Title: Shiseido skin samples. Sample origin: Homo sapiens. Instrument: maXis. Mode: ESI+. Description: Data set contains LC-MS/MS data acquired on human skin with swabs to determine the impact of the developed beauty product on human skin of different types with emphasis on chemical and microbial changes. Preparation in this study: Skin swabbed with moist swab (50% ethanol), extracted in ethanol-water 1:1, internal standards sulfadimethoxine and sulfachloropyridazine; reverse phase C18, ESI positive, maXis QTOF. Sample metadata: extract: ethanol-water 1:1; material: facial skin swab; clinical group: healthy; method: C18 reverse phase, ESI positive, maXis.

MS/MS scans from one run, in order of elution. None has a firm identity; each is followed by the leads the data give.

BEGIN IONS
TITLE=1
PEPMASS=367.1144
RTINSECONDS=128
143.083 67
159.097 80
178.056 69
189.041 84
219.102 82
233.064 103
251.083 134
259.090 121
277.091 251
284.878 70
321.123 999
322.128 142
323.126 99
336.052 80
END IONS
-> Candidate ion formulas, none certain: C17H23N2O3S2+ 0.14. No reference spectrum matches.

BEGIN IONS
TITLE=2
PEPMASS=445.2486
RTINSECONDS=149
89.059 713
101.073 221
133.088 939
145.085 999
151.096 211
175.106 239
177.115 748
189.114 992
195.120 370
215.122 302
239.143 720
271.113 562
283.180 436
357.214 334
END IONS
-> Fragments with one fitting formula: 101.073 C4H9N2O+, 89.059 C4H9O2+. Formula: undetermined. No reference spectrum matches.

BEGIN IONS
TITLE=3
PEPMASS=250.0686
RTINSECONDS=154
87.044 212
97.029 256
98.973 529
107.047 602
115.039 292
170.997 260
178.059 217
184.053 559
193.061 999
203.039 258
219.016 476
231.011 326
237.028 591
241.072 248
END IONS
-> Fragments with one fitting formula: 87.044 C4H7O2+. Formula: undetermined. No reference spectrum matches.

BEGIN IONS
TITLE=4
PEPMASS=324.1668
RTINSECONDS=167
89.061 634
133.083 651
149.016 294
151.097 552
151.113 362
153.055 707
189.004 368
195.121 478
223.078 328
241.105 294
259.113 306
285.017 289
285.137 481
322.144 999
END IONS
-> Fragments with one fitting formula: 89.061 C4H9O2+. Formula: undetermined. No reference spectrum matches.

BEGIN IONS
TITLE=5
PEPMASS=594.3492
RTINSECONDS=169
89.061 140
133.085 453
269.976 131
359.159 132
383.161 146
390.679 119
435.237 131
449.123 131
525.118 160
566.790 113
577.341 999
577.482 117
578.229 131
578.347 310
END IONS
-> Fragments with one fitting formula: 89.061 C4H9O2+. Candidate ion formulas, none certain: C28H52NO12+ 0.15. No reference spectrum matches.

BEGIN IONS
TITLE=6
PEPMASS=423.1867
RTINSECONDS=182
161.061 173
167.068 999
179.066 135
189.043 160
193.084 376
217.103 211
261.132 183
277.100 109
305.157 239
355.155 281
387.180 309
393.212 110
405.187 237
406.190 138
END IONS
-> Neutral losses: C6H10O5 to 261.132. Formula: undetermined. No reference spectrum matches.

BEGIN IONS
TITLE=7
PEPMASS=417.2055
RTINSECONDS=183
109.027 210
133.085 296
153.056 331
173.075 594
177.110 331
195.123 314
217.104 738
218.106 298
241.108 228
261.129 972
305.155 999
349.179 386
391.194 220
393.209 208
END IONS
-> Candidate ion formulas, none certain: C19H33N2O6S+ 0.13. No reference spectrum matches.

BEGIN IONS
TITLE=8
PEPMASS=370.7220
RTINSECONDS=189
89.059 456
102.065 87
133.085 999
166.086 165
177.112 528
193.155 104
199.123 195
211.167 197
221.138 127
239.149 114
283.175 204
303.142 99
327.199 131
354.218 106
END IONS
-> Fragments with one fitting formula: 89.059 C4H9O2+. Formula: undetermined. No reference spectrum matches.
